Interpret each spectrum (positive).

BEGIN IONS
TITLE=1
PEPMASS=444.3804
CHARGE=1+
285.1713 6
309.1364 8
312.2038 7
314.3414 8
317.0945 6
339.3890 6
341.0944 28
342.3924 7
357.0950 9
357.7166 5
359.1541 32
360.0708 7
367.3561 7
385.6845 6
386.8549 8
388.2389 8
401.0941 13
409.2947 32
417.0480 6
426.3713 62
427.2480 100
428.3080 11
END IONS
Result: Likely siloxane background ion. This scan alone may not settle the call. Confidence 0.93. Eluted at 10.2 min.

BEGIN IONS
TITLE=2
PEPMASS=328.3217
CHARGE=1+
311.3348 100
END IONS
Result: Best ion formula, uncertain: C20H42NO2+. Much of the strong signal is not assigned to this ion. Eluted at 10.6 min.

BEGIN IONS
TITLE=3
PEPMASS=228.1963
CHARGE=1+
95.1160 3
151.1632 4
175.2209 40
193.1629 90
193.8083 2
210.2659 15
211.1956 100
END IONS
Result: Best ion formula, uncertain: C13H26NO2+. Much of the strong signal is not assigned to this ion. Eluted at 10.2 min.

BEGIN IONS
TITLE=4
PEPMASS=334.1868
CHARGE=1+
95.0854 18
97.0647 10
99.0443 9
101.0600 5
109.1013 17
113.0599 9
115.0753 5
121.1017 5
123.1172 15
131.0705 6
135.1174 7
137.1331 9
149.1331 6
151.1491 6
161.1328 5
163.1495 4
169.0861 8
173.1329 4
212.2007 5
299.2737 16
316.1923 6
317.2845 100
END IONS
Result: Best ion formula, uncertain: C15H28NO7+. The call may need more than this one scan. Eluted at 10.4 min.

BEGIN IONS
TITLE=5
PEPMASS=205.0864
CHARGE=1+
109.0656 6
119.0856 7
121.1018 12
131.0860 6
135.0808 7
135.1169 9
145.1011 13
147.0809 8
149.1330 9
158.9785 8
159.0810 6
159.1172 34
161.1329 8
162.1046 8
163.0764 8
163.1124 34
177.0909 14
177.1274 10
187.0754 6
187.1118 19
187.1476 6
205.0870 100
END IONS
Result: Mass differences fit CO to 177.0909, C2H2O to 163.0764, C2H2O3 to 131.0860, C3H2O3 to 119.0856. Best ion formula, uncertain: C12H13O3+. Eluted at 10.9 min.

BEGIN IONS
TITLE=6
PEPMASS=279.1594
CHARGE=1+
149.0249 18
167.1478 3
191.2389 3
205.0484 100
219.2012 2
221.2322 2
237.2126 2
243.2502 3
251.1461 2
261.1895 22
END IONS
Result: The ion is C16H23O4+. This scan alone may not settle the call. Much of the strong signal is not assigned to this ion. Eluted at 10.6 min.

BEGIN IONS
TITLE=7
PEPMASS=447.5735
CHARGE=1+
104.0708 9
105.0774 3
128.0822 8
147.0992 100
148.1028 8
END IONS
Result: Low-mass fragments fit 128.0822 C5H10N3O+, 104.0708 C4H10NO2+. Eluted at 11.6 min.

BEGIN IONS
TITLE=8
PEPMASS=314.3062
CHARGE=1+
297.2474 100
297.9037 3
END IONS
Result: Best ion formula, uncertain: C19H40NO2+. Much of the strong signal is not assigned to this ion. Eluted at 9.7 min.

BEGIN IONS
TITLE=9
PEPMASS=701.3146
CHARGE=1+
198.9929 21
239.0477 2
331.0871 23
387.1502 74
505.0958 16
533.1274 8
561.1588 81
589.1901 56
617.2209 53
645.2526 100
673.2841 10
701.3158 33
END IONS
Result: Mass differences fit C4H8 to 645.2526. Ranked ion formulas (unconfirmed): C35H50NaO13+ (93% of fragment height). The first would be C35H50O13 as [M+Na]+. Eluted at 10.4 min.

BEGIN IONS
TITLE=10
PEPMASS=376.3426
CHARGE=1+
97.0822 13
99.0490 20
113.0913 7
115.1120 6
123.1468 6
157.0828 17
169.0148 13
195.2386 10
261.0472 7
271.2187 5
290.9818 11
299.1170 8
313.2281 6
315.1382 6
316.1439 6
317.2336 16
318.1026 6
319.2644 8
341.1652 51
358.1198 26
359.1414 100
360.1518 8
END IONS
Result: Best ion formula, uncertain: C21H46NO4+. This scan alone may not settle the call. Much of the strong signal is not assigned to this ion. Eluted at 11.7 min.

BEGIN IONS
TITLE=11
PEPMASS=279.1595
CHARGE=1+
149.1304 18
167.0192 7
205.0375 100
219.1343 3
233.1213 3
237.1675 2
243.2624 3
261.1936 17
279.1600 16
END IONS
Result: The ion is C16H23O4+. This scan alone may not settle the call. Much of the strong signal is not assigned to this ion. Eluted at 11.0 min.

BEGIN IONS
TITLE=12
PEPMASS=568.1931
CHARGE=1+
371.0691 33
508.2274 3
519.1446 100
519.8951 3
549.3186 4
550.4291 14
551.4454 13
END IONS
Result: Likely siloxane background ion. This scan alone may not settle the call. Confidence 0.93. Eluted at 11.1 min.

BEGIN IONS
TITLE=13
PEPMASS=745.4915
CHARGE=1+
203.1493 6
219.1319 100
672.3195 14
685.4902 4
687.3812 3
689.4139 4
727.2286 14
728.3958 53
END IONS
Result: Best ion formula, uncertain: C44H65N4O6+. Another ion of the same compound would help confirm this. Eluted at 11.0 min.

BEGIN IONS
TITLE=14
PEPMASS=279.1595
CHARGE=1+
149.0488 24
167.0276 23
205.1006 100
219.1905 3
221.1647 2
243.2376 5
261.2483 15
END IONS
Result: The ion is C16H23O4+. This scan alone may not settle the call. Eluted at 11.3 min.

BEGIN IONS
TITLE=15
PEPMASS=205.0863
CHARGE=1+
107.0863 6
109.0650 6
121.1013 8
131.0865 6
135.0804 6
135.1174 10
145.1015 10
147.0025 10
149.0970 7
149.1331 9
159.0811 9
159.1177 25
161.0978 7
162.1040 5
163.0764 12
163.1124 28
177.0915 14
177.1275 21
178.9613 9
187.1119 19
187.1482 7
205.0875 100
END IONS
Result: Mass differences fit CO to 177.0915, C2H2O to 163.0764, CO2 to 161.0978, CH2O2 to 159.0811. Best ion formula, uncertain: C12H13O3+. This scan alone may not settle the call. Eluted at 10.3 min.

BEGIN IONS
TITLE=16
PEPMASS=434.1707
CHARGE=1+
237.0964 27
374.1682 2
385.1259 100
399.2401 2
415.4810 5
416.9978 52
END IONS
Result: Best ion formula, uncertain: C22H26F2N3O2S+. This scan alone may not settle the call. Eluted at 10.1 min.

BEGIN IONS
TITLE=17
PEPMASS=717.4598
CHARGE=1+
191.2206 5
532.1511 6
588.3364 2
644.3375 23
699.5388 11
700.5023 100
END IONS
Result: Best ion formula, uncertain: C42H61N4O6+. This scan alone may not settle the call. Much of the strong signal is not assigned to this ion. Eluted at 10.5 min.

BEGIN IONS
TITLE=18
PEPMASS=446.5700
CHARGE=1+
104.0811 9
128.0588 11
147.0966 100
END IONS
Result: Likely siloxane background ion. This scan alone may not settle the call. Confidence 0.93. Eluted at 11.6 min.

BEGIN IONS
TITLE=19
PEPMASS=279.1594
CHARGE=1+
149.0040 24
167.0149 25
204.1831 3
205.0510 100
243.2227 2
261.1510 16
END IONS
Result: The ion is C16H23O4+. This scan alone may not settle the call. Much of the strong signal is not assigned to this ion. Eluted at 11.7 min.

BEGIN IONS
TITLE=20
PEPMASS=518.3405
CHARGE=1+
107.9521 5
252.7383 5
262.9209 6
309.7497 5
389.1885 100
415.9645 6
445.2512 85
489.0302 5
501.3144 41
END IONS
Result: Mass differences fit NH3 to 501.3144. Best ion formula, uncertain: C30H49NO4P+. Another ion of the same compound would help confirm this. Confidence 0.71. Eluted at 11.3 min.

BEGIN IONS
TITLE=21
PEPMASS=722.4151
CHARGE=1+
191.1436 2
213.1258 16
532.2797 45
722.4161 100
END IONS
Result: Tentatively Antioxidant TH-1790, Cc1cc(C(C)(C)C)c(O)c(C)c1Cn1c(=O)n(Cc2c(C)cc(C(C)(C)C)c(O)c2C)c(=O)n(Cc2c(C)cc(C(C)(C)C)c(O)c2C)c1=O (C42H57N3O6, [M+Na]+). Likely class: Benzene and substituted derivatives. Confidence 0.57. Eluted at 10.6 min.
Ranked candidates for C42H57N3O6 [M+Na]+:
  Antioxidant TH-1790, Cc1cc(C(C)(C)C)c(O)c(C)c1Cn1c(=O)n(Cc2c(C)cc(C(C)(C)C)c(O)c2C)c(=O)n(Cc2c(C)cc(C(C)(C)C)c(O)c2C)c1=O: 0.57
  CCc1cc(Cn2c(=O)n(Cc3cc(CC)c(O)c(C(C)(C)C)c3)c(=O)n(Cc3cc(CC)c(O)c(C(C)(C)C)c3)c2=O)cc(C(C)(C)C)c1O: 0.04
  CC(C)c1cc(Cn2c(=O)n(Cc3cc(C(C)C)c(O)c(C(C)C)c3)c(=O)n(Cc3cc(C(C)C)c(O)c(C(C)C)c3)c2=O)cc(C(C)C)c1O: 0.04
  something else: 0.35

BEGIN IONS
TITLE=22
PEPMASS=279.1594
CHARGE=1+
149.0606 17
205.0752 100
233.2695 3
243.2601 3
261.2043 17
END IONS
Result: The ion is C16H23O4+. This scan alone may not settle the call. Much of the strong signal is not assigned to this ion. Eluted at 10.0 min.

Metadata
Organism or sample type: Homo sapiens
Instrument: LTQ Velos ETD
Sample: material: cerebrospinal fluid; clinical group: reference population, no known metabolic disease; method: LC-MS/MS lipidomics, positive mode
Project: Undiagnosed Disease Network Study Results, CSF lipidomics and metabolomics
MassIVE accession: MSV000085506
